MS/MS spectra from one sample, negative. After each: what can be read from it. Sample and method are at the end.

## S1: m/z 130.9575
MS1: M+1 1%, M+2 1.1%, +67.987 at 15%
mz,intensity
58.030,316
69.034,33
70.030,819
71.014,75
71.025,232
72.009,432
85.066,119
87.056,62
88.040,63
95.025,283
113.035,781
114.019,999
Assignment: Unassigned. Eluted at 38 s. CE 35.

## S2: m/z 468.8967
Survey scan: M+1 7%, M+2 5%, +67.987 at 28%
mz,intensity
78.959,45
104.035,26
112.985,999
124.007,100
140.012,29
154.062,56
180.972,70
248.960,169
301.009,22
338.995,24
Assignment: Likely salt cluster ion: C7H3O10F6Na3K-. Confidence 0.67. Eluted at 38 s. CE 35.

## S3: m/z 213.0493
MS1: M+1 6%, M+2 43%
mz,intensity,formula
51.023,62,C4H3-
63.962,69,
78.959,791,
80.974,90,
84.045,81,C4H6NO-
102.056,110,C4H8NO2-
108.012,89,
109.041,95,C5H5N2O-
127.051,604,C5H7N2O2- loss of CH3NaO3
128.035,206,C5H6NO3- loss of CH4NNaO2
140.011,215,C6H4O4-•
145.061,999,C5H9N2O3- loss of CHNaO2
146.046,141,C5H8NO4- loss of CH2NNaO
166.973,119,
166.980,157,
169.028,122,
Assignment: [M-H+HCOONa]- of C5H10N2O3, probably Glutamine, NC(=O)CCC(N)C(=O)O. Likely class: Carboxylic acids and derivatives. This ion alone may not settle the call. Confidence 0.83. Eluted at 41 s. CE 35.

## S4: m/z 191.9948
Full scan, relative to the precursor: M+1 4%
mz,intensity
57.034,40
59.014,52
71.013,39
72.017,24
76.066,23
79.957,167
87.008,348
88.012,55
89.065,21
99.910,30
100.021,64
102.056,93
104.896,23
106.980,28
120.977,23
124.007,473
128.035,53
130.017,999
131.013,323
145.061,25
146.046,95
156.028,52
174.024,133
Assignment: Ion formula probably C3H7NNaO5S-. This ion alone may not settle the call. Much of the strong signal is not assigned to this ion. Eluted at 41 s. CE 35.

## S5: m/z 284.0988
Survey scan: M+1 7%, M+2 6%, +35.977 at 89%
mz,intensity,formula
74.024,404,C2H4NO2-
78.959,779,
96.969,130,
104.035,999,C3H6NO3-
124.007,75,
Assignment: Ion formula probably C9H18NO9-. Confidence 0.60. Eluted at 41 s. CE 35.
Candidates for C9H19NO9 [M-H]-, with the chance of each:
- NC(CO)C(=O)OC(O)C(O)C(O)C(O)C(O)CO (in silico), p=0.15
- not listed, p=0.85

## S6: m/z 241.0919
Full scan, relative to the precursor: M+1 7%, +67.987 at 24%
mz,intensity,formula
51.951,59,
61.977,51,
73.931,52,
76.003,102,
78.959,335,
96.969,148,
115.958,62,
124.007,197,
131.082,999,C5H11N2O2-
144.052,60,
173.104,368,C6H13N4O2- loss of CHNaO2
217.986,69,
Assignment: Tentatively Arginine, NC(N)=NCCCC(N)C(=O)O or a related isomer (C6H14N4O2, [M-H+HCOONa]-). Likely class: Carboxylic acids and derivatives. This ion alone may not settle the call. Confidence 0.54. Eluted at 40 s. CE 35.

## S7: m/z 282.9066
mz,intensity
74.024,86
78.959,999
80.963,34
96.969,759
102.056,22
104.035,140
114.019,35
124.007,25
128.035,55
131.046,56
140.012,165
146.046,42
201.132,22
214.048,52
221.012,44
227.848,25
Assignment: Not annotated. The spectrum may be mixed. Eluted at 40 s. CE 35.

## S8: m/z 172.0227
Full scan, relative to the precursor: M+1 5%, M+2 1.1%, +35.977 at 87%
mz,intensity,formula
74.024,758,C2H4NO2- loss of C2H3NaO3
104.035,999,C3H6NO3- loss of CHNaO2
Assignment: Tentatively SERINE, NC(CO)C(=O)O (C3H7NO3, [M-H+HCOONa]-). This ion alone may not settle the call. Confidence 0.68. Eluted at 40 s. CE 35.

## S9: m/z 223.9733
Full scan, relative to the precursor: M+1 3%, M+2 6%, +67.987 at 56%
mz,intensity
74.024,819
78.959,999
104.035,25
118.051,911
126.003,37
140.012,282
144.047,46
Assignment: Likely inorganic or metal-containing ion. This scan alone may not settle the call. Confidence 0.78. Eluted at 40 s. CE 35.

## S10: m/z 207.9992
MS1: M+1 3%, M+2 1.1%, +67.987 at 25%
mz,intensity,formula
78.959,999,O3P- metaphosphate
79.957,184,
124.007,588,
140.012,302,C2H7NO4P- phosphoethanolamine
Assignment: [M-H+HCOONa]- of C2H8NO4P, probably Ethanolamine phosphate, NCCOP(=O)(O)O. This ion alone may not settle the call. Confidence 0.79. Eluted at 39 s. CE 35.

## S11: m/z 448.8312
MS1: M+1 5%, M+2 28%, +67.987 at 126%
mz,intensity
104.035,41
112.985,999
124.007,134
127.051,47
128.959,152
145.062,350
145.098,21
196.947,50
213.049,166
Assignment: Likely inorganic or metal-containing ion. This scan alone may not settle the call. Confidence 0.78. Eluted at 38 s. CE 35.

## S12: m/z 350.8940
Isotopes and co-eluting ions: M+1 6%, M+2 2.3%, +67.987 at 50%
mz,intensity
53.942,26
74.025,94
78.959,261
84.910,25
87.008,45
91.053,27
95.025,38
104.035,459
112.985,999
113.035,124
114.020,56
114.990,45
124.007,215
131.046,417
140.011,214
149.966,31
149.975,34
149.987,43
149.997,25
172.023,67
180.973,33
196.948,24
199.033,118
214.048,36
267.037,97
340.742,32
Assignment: Unassigned. Eluted at 38 s. CE 35.

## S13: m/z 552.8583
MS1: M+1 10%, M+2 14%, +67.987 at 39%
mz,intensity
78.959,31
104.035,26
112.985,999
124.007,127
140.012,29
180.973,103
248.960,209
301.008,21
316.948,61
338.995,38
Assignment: Likely inorganic or metal-containing ion. Confidence 0.80. Eluted at 38 s. CE 35.

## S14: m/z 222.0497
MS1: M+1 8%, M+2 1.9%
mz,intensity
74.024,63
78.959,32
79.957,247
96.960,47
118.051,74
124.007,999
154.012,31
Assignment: Composition C7H9N3NaO4-; not identified further. This ion alone may not settle the call. Much of the strong signal is not assigned to this ion. Eluted at 40 s. CE 35.

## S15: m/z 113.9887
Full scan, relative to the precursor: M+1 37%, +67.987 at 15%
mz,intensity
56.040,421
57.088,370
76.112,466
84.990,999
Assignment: Ion formula probably C2F3O2-. The selected precursor is its M+1 isotope peak. Eluted at 38 s. CE 35.

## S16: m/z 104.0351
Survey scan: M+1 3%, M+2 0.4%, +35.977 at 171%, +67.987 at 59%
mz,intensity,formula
74.024,999,C2H4NO2- glycinate
104.035,200,C3H6NO3- (precursor)
Assignment: C3H7NO3, seen as [M-H]-; assigned to SERINE, NC(CO)C(=O)O. Likely class: Carboxylic acids and derivatives. Confidence 0.91. Eluted at 40 s. CE 35.
Candidates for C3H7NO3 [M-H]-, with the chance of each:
- SERINE, NC(CO)C(=O)O, p=0.91
- not listed, p=0.09

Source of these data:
Species: Homo sapiens
Mass spectrometer: Thermo Fusion Tribrid Orbitrap
Preparation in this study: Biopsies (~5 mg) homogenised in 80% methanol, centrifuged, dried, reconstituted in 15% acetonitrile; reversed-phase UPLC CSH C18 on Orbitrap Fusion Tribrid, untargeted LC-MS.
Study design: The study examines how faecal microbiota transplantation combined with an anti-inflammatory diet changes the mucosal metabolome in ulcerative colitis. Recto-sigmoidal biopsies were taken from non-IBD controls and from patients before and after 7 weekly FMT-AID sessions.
Treatment: after FMT-AID
Material: colon biopsy
Clinical group: ulcerative colitis
Sample: sample source: Biopsy
Title: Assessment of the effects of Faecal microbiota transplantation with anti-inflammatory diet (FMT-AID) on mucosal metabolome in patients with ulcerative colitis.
